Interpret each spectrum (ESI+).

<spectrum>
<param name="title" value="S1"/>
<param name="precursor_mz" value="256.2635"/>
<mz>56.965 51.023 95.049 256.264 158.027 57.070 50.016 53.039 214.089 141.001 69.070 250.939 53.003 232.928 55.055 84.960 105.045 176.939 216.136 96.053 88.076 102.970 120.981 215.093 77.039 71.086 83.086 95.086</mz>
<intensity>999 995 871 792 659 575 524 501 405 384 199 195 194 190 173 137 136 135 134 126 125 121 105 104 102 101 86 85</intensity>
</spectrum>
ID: The ion is C16H34NO+. Retention time: 9.7 min.

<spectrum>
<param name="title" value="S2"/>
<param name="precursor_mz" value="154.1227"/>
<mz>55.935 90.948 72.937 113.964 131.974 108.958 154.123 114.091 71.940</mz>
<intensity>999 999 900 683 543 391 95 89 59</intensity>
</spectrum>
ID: The ion is C9H16NO+. This ion alone may not settle the call. Much of the strong signal is not assigned to this ion. Retention time: 7.8 min.

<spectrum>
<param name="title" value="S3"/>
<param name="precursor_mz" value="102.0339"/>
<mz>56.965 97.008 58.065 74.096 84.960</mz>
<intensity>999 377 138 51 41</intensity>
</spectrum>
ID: Unknown. Retention time: 3.8 min.

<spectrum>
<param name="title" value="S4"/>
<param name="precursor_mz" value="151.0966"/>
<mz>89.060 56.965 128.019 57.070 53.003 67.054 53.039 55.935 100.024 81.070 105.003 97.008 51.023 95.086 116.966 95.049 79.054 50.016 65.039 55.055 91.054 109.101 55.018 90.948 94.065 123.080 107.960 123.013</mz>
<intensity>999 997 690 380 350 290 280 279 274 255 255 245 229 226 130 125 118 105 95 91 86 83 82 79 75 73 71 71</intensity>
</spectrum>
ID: C6H15O4+; most likely C6H14O4 as [M+H]+. No structure assigned. Retention time: 2.2 min.

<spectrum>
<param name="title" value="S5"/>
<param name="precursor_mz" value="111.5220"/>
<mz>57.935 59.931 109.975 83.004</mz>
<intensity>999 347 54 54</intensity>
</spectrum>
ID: Reads as inorganic or metal-containing ion. Retention time: 11.2 min.

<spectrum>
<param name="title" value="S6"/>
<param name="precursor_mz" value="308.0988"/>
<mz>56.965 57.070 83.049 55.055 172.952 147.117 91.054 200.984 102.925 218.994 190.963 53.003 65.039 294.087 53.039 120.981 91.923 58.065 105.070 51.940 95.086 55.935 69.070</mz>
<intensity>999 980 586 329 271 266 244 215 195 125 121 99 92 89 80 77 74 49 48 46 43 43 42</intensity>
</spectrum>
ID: Fragments with one fitting formula: 91.054 C7H7+, 83.049 C5H7O+, 65.039 C5H5+, 57.070 C4H9+, 55.055 C4H7+, 53.039 C4H5+. Possible markers: 91.054 (benzyl or tropylium). Retention time: 11.3 min.

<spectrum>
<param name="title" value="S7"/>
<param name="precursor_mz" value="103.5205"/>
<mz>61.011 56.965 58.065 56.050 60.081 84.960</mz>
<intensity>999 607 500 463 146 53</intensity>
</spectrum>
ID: Unassigned. Retention time: 1.5 min.

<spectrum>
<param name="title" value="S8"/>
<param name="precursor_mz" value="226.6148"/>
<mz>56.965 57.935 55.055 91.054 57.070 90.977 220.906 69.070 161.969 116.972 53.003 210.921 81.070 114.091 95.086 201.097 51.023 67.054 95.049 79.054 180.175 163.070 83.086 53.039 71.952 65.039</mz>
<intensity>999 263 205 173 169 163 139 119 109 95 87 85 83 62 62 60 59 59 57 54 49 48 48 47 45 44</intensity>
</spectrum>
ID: Unassigned. Retention time: 12.0 min.

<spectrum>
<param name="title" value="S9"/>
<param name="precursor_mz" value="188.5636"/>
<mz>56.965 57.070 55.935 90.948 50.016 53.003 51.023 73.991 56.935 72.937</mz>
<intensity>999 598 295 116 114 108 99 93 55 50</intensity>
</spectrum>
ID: Not annotated. Retention time: 0.7 min.

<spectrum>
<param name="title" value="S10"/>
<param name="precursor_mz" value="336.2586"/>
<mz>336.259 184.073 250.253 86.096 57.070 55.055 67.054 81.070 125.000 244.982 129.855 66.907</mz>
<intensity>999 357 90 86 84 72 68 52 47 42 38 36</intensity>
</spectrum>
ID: Fragments with one fitting formula: 86.096 C5H12N+, 81.070 C6H9+, 67.054 C5H7+, 57.070 C4H9+, 55.055 C4H7+. Retention time: 15.5 min.

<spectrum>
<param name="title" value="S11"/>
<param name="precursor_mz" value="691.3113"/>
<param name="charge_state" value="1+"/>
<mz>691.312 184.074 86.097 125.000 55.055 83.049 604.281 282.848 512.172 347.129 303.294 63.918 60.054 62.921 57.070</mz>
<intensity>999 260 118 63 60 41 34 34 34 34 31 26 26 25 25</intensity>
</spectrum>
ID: Fragments with one fitting formula: 86.097 C5H12N+, 83.049 C5H7O+, 57.070 C4H9+, 55.055 C4H7+. Retention time: 15.4 min.

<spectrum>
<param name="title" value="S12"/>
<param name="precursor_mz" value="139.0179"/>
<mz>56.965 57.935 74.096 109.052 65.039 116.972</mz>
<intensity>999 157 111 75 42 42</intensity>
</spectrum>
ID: Reads as inorganic or metal-containing ion. A better scan would help confirm this. Retention time: 8.6 min.

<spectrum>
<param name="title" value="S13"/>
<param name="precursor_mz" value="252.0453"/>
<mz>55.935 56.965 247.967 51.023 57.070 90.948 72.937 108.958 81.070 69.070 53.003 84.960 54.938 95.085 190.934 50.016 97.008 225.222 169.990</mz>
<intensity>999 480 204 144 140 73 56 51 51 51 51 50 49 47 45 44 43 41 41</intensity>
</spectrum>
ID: Reads as inorganic or metal-containing ion. Retention time: 4.0 min.

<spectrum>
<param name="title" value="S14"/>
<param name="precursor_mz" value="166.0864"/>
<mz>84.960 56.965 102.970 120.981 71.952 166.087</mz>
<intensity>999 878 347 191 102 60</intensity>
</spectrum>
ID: Tentative composition C9H12NO2+. Much of the strong signal is not assigned to this ion. Retention time: 7.9 min.

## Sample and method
Species: Homo sapiens
Acquired on: Q Exactive
Clinical group: first episode psychosis
Material: plasma
Project: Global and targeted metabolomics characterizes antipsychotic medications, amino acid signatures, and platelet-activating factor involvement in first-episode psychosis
